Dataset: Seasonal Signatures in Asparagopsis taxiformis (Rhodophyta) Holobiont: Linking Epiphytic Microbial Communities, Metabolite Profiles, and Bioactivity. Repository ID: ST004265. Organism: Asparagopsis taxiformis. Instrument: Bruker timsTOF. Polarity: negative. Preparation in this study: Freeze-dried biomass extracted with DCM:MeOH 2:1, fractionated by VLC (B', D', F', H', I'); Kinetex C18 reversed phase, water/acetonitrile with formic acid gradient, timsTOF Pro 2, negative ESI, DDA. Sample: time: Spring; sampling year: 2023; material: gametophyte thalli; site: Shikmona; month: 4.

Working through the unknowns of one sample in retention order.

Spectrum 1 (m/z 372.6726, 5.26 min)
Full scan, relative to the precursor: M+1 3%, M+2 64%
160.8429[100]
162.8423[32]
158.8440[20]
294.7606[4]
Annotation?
Reads as inorganic or metal-containing ion. This scan alone may not settle the call. Confidence 0.78.

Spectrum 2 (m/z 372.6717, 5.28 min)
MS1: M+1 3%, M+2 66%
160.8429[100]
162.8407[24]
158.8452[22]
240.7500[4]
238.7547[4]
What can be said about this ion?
Reads as inorganic or metal-containing ion. This scan alone may not settle the call. Confidence 0.78.

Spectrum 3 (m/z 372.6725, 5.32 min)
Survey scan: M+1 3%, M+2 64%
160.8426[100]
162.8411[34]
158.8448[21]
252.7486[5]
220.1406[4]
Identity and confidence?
Reads as inorganic or metal-containing ion. This scan alone may not settle the call. Confidence 0.78.

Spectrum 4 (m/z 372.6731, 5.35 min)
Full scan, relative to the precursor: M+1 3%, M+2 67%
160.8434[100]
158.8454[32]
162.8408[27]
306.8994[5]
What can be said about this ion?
Reads as inorganic or metal-containing ion. This scan alone may not settle the call. Confidence 0.78.

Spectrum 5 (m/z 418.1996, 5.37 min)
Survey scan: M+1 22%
126.9056[100]
163.0871[72] "C9H11N2O-"
199.1001[51] "C13H13NO-•"
418.1949[47] "precursor"
122.0248[39] "C6H4NO2-"
Identity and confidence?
C22H24N7O2-; most likely C22H25N7O2 as [M-H]-. No structure assigned. This scan alone may not settle the call. Confidence 0.71.
Possible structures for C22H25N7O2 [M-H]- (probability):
- Cn1cc(-c2[nH]c3cc(NC(=O)C(N)C4CCCCC4)cc4c3c2C=NNC4=O)cn1, p=0.28
- something else, p=0.72

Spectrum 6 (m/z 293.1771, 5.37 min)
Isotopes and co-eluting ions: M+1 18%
221.1545[100] "C14H21O2- loss of C3H4O2"
236.1051[71] "C13H16O4-•"
220.1479[58] "C14H20O2-•"
192.1157[16] "C12H16O2-•"
237.1082[15]
What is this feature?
Tentatively CC(C)(C)C1=CC(O)(CCC(=O)O)C=C(C(C)(C)C)C1=O or a related isomer (C17H26O4, [M-H]-). Likely class: Prenol lipids. Confidence 0.52.
Possible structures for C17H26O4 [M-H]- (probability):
- CC(C)(C)C1=CC(O)(CCC(=O)O)C=C(C(C)(C)C)C1=O, p=0.44
- 2-(3,5-ditert-butyl-4-hydroxyphenoxy)propanoic acid, CC(Oc1cc(C(C)(C)C)c(O)c(C(C)(C)C)c1)C(=O)O, p=0.10
- something else, p=0.46

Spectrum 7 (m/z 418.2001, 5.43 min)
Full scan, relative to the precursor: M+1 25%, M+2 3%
418.2010[100] "precursor"
190.0988[79] "C10H12N3O-"
126.9057[70]
310.1317[56] "C16H16N5O2- loss of C6H8N2"
163.0883[43] "C9H11N2O-"
Best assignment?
Tentative composition C22H24N7O2-. Confidence 0.60.
Possible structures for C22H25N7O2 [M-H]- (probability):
- Cn1cc(-c2[nH]c3cc(NC(=O)C(N)C4CCCCC4)cc4c3c2C=NNC4=O)cn1, p=0.36
- something else, p=0.64

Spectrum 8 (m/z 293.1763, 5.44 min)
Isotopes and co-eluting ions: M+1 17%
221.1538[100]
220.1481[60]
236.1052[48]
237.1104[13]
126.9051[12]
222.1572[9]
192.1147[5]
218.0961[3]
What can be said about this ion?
Ion formula C17H25O4-; adduct and structure open.

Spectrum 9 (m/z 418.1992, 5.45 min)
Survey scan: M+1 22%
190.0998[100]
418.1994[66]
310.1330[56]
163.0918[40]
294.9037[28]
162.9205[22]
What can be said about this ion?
Tentative composition C22H24N7O2-.

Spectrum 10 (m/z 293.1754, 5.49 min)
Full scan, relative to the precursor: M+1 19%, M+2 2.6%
221.1541[100] "C14H21O2- loss of C3H4O2"
236.1045[56]
220.1461[50] "C14H20O2-•"
222.1577[15]
237.1108[8]
192.1163[7]
Which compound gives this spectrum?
Tentatively CC(C)(C)C1=CC(O)(CCC(=O)O)C=C(C(C)(C)C)C1=O or a related isomer (C17H26O4, [M-H]-). Confidence 0.51.
Possible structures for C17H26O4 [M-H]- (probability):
- CC(C)(C)C1=CC(O)(CCC(=O)O)C=C(C(C)(C)C)C1=O, p=0.44
- 2-(3,5-ditert-butyl-4-hydroxyphenoxy)propanoic acid, CC(Oc1cc(C(C)(C)C)c(O)c(C(C)(C)C)c1)C(=O)O, p=0.10
- something else, p=0.46

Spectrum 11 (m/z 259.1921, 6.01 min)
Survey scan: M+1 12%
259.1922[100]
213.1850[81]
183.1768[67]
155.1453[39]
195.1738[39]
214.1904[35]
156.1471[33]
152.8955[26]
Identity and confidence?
Ion formula C14H27O4-; adduct and structure open. This scan alone may not settle the call.

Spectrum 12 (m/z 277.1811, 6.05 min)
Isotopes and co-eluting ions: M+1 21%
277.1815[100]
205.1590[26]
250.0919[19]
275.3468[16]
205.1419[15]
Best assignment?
C17H25O3-; most likely C17H26O3 as [M-H]-. No structure assigned.

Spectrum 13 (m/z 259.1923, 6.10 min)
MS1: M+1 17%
259.1930[100] "precursor"
155.1464[41]
183.1752[36] "C12H23O- loss of C2H4O3"
213.1867[35] "C13H25O2- loss of CH2O2"
Annotation?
Ion formula C14H27O4-; adduct and structure open. Confidence 1.00.

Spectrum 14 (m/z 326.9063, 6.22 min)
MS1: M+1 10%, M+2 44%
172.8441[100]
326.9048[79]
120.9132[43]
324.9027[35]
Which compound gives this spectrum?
Reads as inorganic or metal-containing ion. This scan alone may not settle the call. Confidence 0.78.

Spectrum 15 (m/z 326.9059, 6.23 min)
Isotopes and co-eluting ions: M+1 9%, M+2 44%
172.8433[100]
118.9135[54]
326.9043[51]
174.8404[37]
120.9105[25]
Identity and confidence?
Reads as inorganic or metal-containing ion. Confidence 0.80.

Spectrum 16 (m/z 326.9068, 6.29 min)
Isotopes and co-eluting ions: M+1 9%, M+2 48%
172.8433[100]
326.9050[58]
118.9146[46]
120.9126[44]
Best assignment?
Reads as inorganic or metal-containing ion. Confidence 0.80.

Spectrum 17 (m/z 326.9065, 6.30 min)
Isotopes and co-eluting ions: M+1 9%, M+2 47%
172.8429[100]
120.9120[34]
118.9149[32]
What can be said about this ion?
Reads as inorganic or metal-containing ion. Confidence 0.80.

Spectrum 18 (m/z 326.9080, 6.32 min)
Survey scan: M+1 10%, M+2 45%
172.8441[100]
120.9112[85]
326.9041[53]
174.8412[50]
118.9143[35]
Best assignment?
Reads as inorganic or metal-containing ion. Confidence 0.80.

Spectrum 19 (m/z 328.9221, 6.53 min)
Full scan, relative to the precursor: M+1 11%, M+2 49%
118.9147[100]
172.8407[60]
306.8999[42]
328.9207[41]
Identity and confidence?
Reads as inorganic or metal-containing ion. This scan alone may not settle the call. Confidence 0.78.

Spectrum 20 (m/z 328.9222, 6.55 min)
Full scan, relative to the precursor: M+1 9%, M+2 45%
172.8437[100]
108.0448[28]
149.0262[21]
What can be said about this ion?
Reads as inorganic or metal-containing ion. This scan alone may not settle the call. Confidence 0.78.

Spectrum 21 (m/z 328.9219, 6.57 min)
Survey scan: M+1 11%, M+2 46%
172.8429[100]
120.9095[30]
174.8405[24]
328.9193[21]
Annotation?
Reads as inorganic or metal-containing ion. This scan alone may not settle the call. Confidence 0.78.

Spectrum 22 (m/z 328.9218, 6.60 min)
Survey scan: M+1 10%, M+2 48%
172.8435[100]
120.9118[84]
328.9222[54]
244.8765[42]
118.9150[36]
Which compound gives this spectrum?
Reads as inorganic or metal-containing ion. Confidence 0.80.

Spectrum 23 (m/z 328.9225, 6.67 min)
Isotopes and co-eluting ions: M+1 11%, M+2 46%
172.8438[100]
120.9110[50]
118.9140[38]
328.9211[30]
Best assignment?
Reads as inorganic or metal-containing ion. Confidence 0.80.

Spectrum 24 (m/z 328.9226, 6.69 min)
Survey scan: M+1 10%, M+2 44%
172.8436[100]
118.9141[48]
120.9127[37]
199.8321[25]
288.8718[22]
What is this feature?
Reads as inorganic or metal-containing ion. Confidence 0.80.

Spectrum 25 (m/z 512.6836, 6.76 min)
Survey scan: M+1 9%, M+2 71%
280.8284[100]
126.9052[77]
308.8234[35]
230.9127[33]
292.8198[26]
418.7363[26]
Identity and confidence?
Reads as inorganic or metal-containing ion. Confidence 0.80.

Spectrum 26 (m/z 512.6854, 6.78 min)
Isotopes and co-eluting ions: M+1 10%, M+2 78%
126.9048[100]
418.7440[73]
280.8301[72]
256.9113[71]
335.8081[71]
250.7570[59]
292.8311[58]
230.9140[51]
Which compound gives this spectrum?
Reads as inorganic or metal-containing ion. This scan alone may not settle the call. Confidence 0.78.

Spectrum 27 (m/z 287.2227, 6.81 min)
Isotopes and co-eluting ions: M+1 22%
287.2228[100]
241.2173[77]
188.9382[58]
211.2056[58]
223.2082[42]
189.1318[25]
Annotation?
Tentative composition C16H31O4-. This scan alone may not settle the call.

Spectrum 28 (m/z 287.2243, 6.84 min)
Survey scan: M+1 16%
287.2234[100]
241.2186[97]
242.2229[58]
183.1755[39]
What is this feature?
Tentative composition C16H31O4-.

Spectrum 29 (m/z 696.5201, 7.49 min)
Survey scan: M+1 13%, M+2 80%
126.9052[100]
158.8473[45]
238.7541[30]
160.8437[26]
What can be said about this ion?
Reads as inorganic or metal-containing ion. Confidence 0.80.

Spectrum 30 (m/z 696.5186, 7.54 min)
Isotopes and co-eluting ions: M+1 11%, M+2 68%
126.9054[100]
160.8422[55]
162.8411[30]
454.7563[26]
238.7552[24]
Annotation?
Reads as inorganic or metal-containing ion. Confidence 0.80.
